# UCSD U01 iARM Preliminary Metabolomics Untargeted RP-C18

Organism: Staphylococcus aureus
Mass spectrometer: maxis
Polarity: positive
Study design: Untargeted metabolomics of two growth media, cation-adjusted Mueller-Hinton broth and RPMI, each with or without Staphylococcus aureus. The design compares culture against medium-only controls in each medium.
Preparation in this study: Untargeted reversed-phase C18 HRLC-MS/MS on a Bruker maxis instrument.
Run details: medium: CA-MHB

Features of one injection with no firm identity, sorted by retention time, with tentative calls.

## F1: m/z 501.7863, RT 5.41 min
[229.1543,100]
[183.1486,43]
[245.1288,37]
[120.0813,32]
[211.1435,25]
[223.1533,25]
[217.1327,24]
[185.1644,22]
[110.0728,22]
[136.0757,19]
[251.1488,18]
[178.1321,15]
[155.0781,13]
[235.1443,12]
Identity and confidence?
No confident formula. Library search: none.

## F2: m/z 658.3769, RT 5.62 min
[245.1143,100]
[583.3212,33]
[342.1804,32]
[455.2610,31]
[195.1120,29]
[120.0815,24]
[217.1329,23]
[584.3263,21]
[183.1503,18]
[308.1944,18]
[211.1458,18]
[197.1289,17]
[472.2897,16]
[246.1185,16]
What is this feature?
No confident formula. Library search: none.

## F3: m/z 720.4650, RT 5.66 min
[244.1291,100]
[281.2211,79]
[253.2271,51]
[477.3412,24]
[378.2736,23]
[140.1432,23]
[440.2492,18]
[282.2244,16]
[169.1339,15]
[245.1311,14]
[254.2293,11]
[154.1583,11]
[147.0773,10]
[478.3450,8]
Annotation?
Small ions: 154.1583 C10H20N+, 140.1432 C9H18N+. No confident formula. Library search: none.

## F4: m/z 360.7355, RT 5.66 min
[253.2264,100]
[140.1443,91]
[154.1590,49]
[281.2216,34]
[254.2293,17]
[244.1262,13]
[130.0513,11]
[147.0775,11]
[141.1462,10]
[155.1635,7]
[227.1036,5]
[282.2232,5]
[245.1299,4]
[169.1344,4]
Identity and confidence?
Small ions: 154.1590 C10H20N+, 140.1443 C9H18N+. No confident formula. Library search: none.

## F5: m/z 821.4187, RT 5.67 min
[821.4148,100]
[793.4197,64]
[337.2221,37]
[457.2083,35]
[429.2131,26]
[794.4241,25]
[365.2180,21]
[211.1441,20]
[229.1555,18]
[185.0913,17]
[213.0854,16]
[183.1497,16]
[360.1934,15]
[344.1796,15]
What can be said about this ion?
Likely formula C41H56N8O10 ([M+H]+, ion C41H57N8O10+). Confidence 0.78.

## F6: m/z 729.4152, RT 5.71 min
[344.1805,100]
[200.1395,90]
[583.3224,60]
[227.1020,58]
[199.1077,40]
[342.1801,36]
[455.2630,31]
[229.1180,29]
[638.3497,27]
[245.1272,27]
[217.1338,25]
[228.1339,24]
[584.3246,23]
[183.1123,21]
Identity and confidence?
Mass differences fit C3H9NO2 to 638.3497. No confident formula. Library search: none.

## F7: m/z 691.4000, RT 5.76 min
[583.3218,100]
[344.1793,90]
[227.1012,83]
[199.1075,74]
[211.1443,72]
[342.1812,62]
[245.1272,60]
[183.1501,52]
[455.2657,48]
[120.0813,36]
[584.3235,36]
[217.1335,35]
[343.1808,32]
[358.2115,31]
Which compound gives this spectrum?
No confident formula. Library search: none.

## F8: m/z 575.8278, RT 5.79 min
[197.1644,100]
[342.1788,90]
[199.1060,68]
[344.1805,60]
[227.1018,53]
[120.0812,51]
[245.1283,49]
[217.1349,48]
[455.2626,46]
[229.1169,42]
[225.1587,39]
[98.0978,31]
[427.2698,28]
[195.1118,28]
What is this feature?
Small ions: 98.0978 C6H12N+. No confident formula. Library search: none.

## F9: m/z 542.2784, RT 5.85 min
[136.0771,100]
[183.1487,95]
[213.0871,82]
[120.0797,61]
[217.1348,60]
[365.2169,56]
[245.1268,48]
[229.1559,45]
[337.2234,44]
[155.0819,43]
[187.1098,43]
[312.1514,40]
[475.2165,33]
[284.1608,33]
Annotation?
No confident formula. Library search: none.

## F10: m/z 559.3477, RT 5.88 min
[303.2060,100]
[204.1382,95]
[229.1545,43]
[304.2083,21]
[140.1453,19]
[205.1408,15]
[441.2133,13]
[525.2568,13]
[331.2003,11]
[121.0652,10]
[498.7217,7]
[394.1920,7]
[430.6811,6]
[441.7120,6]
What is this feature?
Ion formula probably C30H47N4O6+. Confidence 0.51.

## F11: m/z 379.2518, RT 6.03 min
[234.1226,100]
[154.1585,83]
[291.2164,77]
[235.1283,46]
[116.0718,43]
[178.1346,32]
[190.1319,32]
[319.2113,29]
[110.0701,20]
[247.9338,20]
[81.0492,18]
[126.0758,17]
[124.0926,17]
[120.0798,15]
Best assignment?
Small ions: 154.1585 C10H20N+, 116.0718 C5H10NO2+. No confident formula. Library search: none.

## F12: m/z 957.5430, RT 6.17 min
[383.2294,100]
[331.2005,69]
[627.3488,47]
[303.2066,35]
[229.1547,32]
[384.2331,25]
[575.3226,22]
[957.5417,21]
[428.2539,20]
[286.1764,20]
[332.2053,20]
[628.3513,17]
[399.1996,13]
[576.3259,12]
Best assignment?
Likely formula C51H72N8O10 ([M+H]+, ion C51H73N8O10+). Confidence 0.81.

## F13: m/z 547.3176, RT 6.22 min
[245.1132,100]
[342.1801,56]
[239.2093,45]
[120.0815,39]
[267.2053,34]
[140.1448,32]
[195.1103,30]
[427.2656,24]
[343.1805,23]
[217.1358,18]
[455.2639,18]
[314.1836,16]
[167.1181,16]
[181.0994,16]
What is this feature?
Small ions: 140.1448 C9H18N+. No confident formula. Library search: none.

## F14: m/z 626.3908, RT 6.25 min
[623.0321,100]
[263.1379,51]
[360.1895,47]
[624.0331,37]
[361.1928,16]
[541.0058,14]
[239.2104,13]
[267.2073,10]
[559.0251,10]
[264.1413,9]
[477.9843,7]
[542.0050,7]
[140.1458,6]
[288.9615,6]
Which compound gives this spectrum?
Ion formula probably C34H52N5O6+. Some main peaks are unassigned, so the spectrum may be mixed.

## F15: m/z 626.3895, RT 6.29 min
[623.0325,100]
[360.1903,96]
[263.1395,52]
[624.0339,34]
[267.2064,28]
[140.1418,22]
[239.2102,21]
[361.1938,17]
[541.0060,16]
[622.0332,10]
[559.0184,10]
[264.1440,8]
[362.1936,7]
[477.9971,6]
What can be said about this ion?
Ion formula probably C34H52N5O6+.
